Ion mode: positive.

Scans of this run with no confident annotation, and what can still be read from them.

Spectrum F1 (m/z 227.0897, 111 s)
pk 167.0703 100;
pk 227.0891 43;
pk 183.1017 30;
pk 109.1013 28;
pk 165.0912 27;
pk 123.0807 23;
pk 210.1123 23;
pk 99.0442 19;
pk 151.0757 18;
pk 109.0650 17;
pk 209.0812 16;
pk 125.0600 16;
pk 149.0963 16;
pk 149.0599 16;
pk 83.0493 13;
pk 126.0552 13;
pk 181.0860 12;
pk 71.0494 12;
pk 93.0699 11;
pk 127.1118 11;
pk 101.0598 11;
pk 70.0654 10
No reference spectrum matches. Formula: undetermined. Fragments with one fitting formula: 125.0600 C7H9O2+, 123.0807 C8H11O+, 109.1013 C8H13+, 109.0650 C7H9O+, 99.0442 C5H7O2+.

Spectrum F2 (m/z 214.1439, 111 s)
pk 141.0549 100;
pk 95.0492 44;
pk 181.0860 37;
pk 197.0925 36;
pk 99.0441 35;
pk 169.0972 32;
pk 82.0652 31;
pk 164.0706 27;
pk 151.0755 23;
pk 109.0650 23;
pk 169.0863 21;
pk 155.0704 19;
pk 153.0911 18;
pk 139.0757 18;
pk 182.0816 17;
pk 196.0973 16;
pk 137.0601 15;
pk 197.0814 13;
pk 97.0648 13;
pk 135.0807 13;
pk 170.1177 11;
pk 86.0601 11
Tentative composition C11H20NO3+.

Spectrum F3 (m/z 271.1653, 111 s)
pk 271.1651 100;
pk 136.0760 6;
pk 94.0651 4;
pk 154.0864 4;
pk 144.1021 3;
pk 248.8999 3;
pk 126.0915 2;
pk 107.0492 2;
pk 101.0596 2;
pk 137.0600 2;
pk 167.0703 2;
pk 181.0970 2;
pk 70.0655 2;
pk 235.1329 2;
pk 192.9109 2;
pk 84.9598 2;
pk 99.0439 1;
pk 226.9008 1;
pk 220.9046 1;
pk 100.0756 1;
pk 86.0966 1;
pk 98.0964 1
Tentative composition C13H23N2O4+. A better scan would help confirm this.

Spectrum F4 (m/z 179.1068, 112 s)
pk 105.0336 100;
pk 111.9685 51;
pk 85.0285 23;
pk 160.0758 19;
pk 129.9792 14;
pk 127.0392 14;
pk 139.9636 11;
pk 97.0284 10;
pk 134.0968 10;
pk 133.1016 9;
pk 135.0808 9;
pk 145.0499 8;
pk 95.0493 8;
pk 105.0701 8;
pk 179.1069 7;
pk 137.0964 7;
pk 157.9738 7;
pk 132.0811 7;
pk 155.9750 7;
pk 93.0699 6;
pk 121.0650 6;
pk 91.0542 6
C11H15O2+; most likely C11H14O2 as [M+H]+. No structure assigned.

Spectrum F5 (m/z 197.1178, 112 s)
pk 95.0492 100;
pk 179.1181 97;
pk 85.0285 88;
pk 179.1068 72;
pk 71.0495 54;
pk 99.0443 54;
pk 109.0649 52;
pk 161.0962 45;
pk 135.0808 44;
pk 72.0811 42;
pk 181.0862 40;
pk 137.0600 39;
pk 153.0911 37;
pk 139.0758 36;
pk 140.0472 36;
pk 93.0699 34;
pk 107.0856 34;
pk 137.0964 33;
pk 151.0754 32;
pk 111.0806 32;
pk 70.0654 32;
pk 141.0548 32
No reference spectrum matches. Formula: undetermined. Mass differences fit H2O to 179.1068, 2 H2O to 161.0962, C2H6O to 151.0754, C2H4O2 to 137.0964. Fragments with one fitting formula: 109.0649 C7H9O+, 99.0443 C5H7O2+, 95.0492 C6H7O+, 85.0285 C4H5O2+, 71.0495 C4H7O+.

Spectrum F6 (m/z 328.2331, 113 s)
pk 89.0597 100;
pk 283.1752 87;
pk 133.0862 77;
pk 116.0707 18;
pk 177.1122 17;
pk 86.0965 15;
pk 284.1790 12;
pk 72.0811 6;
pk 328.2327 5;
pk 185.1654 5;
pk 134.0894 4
Tentative composition C14H34NO7+.
Candidates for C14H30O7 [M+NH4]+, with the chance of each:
- CCOCCOCCOCCOCCOCCOCCO 0.38
- none of these 0.62

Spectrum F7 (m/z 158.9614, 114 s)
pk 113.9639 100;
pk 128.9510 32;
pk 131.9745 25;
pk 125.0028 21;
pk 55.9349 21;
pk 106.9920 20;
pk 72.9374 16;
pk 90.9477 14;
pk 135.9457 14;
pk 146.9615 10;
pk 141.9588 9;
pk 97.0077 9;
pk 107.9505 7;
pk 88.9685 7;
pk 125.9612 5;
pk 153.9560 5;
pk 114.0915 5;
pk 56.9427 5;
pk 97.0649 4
Likely inorganic or metal-containing ion.

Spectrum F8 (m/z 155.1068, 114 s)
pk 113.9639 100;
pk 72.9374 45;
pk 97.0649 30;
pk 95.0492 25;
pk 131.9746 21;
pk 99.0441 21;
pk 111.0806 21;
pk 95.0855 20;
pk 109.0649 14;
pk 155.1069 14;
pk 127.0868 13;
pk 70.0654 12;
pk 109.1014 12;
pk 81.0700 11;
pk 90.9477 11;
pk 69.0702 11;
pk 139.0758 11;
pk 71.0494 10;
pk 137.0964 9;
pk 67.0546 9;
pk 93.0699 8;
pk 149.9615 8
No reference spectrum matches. Formula: undetermined. Mass differences fit CH2O2 to 109.1014, C2H6O to 109.0649, C4H8 to 99.0441, C2H4O2 to 95.0855. Fragments with one fitting formula: 111.0806 C7H11O+, 99.0441 C5H7O2+, 97.0649 C6H9O+, 95.0855 C7H11+, 95.0492 C6H7O+.
